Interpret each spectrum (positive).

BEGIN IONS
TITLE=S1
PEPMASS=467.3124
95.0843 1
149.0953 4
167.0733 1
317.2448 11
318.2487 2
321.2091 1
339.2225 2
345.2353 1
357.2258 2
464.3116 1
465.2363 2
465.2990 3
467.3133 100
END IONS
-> Fragments with one fitting formula: 149.0953 C10H13O+, 95.0843 C7H11+. It comes off at 7.0 min.

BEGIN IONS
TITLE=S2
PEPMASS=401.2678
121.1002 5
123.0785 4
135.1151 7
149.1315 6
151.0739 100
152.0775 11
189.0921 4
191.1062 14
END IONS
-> Tentative formulas, best first: C23H38NaO4+ (86% of fragment height). Fragments with one fitting formula: 149.1315 C11H17+, 135.1151 C10H15+, 121.1002 C9H13+. It comes off at 6.9 min.

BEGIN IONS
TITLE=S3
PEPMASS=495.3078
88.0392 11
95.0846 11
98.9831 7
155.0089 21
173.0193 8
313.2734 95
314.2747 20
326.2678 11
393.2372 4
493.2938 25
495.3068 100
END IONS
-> Ion formula C29H44NaO5+; adduct and structure open. Another ion of the same compound would help confirm this. It comes off at 6.3 min.

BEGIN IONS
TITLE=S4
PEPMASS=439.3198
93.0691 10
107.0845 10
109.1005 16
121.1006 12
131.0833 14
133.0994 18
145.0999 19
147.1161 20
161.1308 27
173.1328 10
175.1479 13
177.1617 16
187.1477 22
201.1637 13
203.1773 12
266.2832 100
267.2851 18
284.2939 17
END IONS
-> Fragments with one fitting formula: 161.1308 C12H17+, 147.1161 C11H15+, 145.0999 C11H13+, 133.0994 C10H13+, 121.1006 C9H13+, 109.1005 C8H13+, 107.0845 C8H11+, 93.0691 C7H9+. It comes off at 6.6 min.

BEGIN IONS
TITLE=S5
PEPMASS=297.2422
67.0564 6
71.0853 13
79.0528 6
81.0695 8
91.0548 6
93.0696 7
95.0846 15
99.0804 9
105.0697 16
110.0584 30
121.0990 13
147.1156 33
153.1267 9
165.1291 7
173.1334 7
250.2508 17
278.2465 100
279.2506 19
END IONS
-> Best ion formula, uncertain: C18H33O3+. Much of the strong signal is not assigned to this ion. It comes off at 6.8 min.

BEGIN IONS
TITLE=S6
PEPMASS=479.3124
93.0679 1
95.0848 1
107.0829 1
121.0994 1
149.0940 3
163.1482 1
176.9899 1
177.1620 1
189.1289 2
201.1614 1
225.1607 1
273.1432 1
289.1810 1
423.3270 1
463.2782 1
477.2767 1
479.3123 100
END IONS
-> Ion C29H44NaO4+, likely [M+Na]+ of C29H44O4; structure open. Another ion of the same compound would help confirm this. (p = 0.71). It comes off at 6.3 min.
Fragment ions: 479.3123 C29H44NaO4+ (precursor); 463.2782 C28H40NaO4+ (CH4 lost); 273.1432 C15H22NaO3+; 201.1614 C15H21+; 177.1620 C13H21+; 149.0940 C10H13O+; 121.0994 C9H13+; 95.0848 C7H11+

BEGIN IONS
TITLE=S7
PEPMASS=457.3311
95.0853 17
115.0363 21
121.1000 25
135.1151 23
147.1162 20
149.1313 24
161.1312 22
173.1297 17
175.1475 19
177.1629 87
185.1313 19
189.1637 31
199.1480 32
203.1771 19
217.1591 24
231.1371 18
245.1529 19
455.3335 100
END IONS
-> Ion C29H45O4+, likely [M+H]+ of C29H44O4; structure open. (p = 0.79). It comes off at 7.1 min.
Fragment ions: 245.1529 C16H21O2+; 231.1371 C15H19O2+; 203.1771 C15H23+; 185.1313 C14H17+; 177.1629 C13H21+; 175.1475 C13H19+; 161.1312 C12H17+; 149.1313 C11H17+; 147.1162 C11H15+; 135.1151 C10H15+; 121.1000 C9H13+; 95.0853 C7H11+

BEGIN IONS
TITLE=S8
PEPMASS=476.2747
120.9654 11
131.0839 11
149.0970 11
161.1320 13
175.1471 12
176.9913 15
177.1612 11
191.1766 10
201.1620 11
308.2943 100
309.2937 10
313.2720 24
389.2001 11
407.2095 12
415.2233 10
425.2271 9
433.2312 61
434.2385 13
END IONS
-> Best ion formula, uncertain: C21H44NNaO7P+. Class: Glycerophospholipids. (p = 0.59). It comes off at 6.4 min.
Fragment ions: 433.2312 C19H39NaO7P+ (C2H5N lost); 313.2720 C19H37O3+; 201.1620 C15H21+; 177.1612 C13H21+; 176.9913 C3H7NaO5P+; 175.1471 C13H19+; 161.1320 C12H17+; 131.0839 C10H11+

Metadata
Species: Mus musculus
Mass spectrometer: maXis
Run details: health: healthy; sex: female; material: feces; time: day 10; extract: 50% methanol; treatment: Salmonella infection; method: C18 reverse phase, positive ESI, Bruker maXis Impact
Dataset: SEED - Mouse Fecal Samples
Keywords: mouse, fecal, CMI, SEED
